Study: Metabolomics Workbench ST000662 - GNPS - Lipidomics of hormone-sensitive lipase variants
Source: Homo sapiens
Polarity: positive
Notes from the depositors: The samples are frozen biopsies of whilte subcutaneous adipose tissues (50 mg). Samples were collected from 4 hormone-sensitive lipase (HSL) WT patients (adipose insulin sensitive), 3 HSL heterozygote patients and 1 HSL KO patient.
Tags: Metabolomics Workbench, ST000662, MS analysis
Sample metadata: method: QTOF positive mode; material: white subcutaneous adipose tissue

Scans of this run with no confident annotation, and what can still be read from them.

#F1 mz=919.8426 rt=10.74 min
- minor [≤ 5 %]: 604.5357; 591.5310 [C33H71N2O6+]; 575.4975 [C32H67N2O6+]; 265.2510; 618.5513; 339.2874; 633.5753
- intermediate [5–20 %]: 620.5680; 605.5446 [C34H73N2O6+]; 603.5298 [C34H71N2O6+]; 631.5624 [C36H75N2O6+]; 632.5682; 592.5349; 619.5636 [C35H75N2O6+]; 59.0645; 577.5146 [C32H69N2O6+]; 607.5582
- dominant [> 20 %]: 919.8420 [C57H111N2O6+ precursor]
Annotation?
Tentative composition C57H111N2O6+. Another ion of the same compound would help confirm this. Confidence 0.84.

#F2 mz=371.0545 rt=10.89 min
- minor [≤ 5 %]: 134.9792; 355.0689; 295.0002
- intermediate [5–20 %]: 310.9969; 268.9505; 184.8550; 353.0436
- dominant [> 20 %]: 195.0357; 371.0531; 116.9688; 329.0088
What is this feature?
Reads as metal adduct ion. Confidence 0.78.

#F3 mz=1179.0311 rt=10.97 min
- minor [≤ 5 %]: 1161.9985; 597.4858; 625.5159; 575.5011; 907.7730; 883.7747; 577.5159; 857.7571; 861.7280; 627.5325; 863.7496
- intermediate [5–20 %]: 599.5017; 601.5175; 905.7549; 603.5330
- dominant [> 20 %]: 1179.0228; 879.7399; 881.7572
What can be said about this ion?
Tentative composition C75H136NO8+.

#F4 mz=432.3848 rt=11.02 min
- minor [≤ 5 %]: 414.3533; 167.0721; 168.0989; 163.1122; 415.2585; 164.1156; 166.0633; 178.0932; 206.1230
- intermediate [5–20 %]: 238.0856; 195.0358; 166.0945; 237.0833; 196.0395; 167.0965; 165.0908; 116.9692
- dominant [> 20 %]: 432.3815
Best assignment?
By mass alone: 163.1122 C11H15O+. No formula scored well. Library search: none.

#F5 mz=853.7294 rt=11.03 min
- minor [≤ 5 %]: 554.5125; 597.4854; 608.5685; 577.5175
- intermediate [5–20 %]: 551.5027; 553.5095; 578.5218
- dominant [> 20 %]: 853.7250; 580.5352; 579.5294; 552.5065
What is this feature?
Tentative composition C53H98NaO6+. Another ion of the same compound would help confirm this.

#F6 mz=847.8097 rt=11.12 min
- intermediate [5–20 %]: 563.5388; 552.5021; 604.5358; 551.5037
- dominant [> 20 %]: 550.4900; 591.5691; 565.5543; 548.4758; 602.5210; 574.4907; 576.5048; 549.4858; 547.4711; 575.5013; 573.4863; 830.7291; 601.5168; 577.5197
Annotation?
Tentative composition C55H107O5+.

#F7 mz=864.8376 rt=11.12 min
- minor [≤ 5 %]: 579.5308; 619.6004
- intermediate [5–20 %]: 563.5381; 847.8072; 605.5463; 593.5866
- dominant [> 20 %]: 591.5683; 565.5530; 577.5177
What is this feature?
Tentative composition C55H110NO5+. Another ion of the same compound would help confirm this.

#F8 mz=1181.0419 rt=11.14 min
- minor [≤ 5 %]: 1164.0146 [C75H135O8+]; 625.5187; 1159.9763; 879.7390; 627.5303; 863.7475 [C57H99O5+]; 577.5176; 909.7907; 605.5439
- intermediate [5–20 %]: 601.5181; 883.7736 [C57H103O6+]; 599.5023; 603.5334; 907.7739 [C59H103O6+]
- dominant [> 20 %]: 1181.0391 [C75H138NO8+ precursor]; 881.7583 [C57H101O6+]
Best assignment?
Tentative composition C75H138NO8+. Confidence 0.65.

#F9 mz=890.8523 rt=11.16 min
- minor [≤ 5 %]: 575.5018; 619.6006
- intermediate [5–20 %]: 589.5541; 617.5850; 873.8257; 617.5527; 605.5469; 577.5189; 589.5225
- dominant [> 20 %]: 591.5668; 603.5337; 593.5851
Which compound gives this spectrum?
The ion is C57H112NO5+. Another ion of the same compound would help confirm this.

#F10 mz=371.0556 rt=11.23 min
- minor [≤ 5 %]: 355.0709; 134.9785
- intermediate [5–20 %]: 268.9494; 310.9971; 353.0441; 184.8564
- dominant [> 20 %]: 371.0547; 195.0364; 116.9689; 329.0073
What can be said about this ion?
Reads as metal adduct ion. Confidence 0.78.

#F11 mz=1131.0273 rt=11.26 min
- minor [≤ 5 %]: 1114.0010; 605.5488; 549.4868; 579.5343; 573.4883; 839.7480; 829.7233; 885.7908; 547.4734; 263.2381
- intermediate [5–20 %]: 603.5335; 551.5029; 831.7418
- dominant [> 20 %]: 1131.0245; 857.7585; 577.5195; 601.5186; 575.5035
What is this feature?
Ion C71H136NO8+, likely [M+NH4]+ of C71H132O8; structure open.

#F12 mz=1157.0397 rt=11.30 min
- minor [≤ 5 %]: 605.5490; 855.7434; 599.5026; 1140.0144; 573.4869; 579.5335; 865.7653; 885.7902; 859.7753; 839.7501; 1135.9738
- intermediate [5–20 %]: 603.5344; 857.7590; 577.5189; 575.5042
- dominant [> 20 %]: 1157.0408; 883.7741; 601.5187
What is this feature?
Ion C73H138NO8+, likely [M+NH4]+ of C73H134O8; structure open.

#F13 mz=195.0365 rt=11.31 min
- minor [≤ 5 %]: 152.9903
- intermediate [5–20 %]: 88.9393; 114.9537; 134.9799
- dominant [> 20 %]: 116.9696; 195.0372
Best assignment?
Reads as inorganic or metal-containing ion. Confidence 0.80.

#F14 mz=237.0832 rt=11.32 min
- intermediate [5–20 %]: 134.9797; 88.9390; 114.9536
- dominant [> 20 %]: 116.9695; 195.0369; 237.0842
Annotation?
Probably not a sample metabolite as such: calcium adduct ion, CaC8H21O3S+. Confidence 0.93.

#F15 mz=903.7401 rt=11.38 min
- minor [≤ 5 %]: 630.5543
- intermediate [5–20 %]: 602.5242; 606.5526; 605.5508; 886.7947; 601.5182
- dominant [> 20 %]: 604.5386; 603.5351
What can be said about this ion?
Tentative composition C57H100NaO6+.

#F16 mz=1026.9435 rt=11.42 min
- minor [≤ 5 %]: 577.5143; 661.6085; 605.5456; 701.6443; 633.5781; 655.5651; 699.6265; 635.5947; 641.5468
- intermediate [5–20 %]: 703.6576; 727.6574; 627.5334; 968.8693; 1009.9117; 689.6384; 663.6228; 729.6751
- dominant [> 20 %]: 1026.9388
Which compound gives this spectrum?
Tentative composition C66H124NO6+.

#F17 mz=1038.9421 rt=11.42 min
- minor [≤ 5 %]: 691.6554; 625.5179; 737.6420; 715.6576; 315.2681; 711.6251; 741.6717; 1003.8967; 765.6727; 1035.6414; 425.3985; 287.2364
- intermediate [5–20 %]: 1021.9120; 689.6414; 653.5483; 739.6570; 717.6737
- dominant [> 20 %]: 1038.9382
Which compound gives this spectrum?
The ion is C67H124NO6+.

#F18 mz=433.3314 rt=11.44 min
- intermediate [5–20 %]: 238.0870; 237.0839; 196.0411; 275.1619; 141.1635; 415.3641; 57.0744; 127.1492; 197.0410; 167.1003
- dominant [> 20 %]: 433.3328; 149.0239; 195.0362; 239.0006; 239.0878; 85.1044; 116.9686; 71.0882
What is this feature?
Tentative composition C27H45O4+. This scan alone may not settle the call.

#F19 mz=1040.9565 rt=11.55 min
- minor [≤ 5 %]: 689.6436 [C45H85O4+]; 1005.9203 [C67H121O5+]; 629.5501 [C41H73O4+]; 739.6570; 683.5957 [C45H79O4+]; 289.2533 [C20H33O+]; 982.8845 [C63H116NO6+]; 1037.6479; 657.5811 [C43H77O4+]
- intermediate [5–20 %]: 717.6750 [C47H89O4+]; 1023.9301 [C67H123O6+]; 741.6752 [C49H89O4+]; 627.5344 [C41H71O4+]; 655.5648 [C43H75O4+]; 743.6905 [C49H91O4+]; 713.6433 [C47H85O4+]; 715.6597 [C47H87O4+]
- dominant [> 20 %]: 1040.9567 [C67H126NO6+ precursor]
Which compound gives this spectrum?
Tentative composition C67H126NO6+. Confidence 0.72.

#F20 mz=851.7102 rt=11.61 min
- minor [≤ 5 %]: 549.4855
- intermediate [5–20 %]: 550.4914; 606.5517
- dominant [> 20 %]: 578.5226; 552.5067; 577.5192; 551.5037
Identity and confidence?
Tentative composition C53H96NaO6+.

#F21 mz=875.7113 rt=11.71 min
- minor [≤ 5 %]: 873.0079
- intermediate [5–20 %]: 604.5372; 603.5323 [C37H72NaO4+]; 875.7032 [C55H96NaO6+ precursor]
- dominant [> 20 %]: 576.5068; 602.5225; 578.5218; 575.5027; 601.5186; 577.5181; 858.7614
What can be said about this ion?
Tentative composition C55H96NaO6+. Another ion of the same compound would help confirm this. Confidence 0.78.

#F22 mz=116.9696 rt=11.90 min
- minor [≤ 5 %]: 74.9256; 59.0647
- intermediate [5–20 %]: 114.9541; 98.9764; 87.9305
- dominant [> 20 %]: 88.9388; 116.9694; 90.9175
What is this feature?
Reads as inorganic or metal-containing ion. Confidence 0.80.

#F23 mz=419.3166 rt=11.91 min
- minor [≤ 5 %]: 167.0341
- intermediate [5–20 %]: 57.0741; 293.1762 [C17H25O4+]
- dominant [> 20 %]: 419.3156 [C26H43O4+ precursor]; 149.0237 [C8H5O3+]; 71.0875; 275.1644 [C17H23O3+]; 85.1037; 127.1487 [C9H19+]
Which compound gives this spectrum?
[M+H]+ of C26H42O4; probably Diisononyl phthalate, CC(C)CCCCCCOC(=O)c1ccccc1C(=O)OCCCCCCC(C)C or a near isomer. Confidence 0.88.
Ranked candidates for C26H42O4 [M+H]+: 0.38 Diisononyl phthalate, CC(C)CCCCCCOC(=O)c1ccccc1C(=O)OCCCCCCC(C)C; 0.08 Bis(3,5,5-trimethylhexyl) phthalate, CC(CCOC(=O)c1ccccc1C(=O)OCCC(C)CC(C)(C)C)CC(C)(C)C; 0.54 something else

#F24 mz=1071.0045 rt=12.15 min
- minor [≤ 5 %]: 685.6144 [C45H81O4+]; 1053.9769 [C69H129O6+]; 747.7228 [C49H95O4+]; 657.5834 [C43H77O4+]; 745.7078 [C49H93O4+]; 713.6449 [C47H85O4+]; 629.5513 [C41H73O4+]; 687.6286 [C45H83O4+]; 743.6898 [C49H91O4+]; 876.9868; 715.6594 [C47H87O4+]; 1053.0079; 603.5396 [C39H71O4+]; 717.6686
- intermediate [5–20 %]: 773.7383 [C51H97O4+]; 771.7239 [C51H95O4+]; 601.5190 [C39H69O4+]
- dominant [> 20 %]: 1071.0061 [C69H132NO6+ precursor]
Best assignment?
Tentative composition C69H132NO6+.

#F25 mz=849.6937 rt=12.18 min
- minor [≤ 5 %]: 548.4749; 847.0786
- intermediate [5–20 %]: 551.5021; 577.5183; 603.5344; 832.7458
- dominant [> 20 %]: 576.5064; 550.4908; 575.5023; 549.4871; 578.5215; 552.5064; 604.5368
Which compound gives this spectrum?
Tentative composition C53H94NaO6+. Another ion of the same compound would help confirm this.
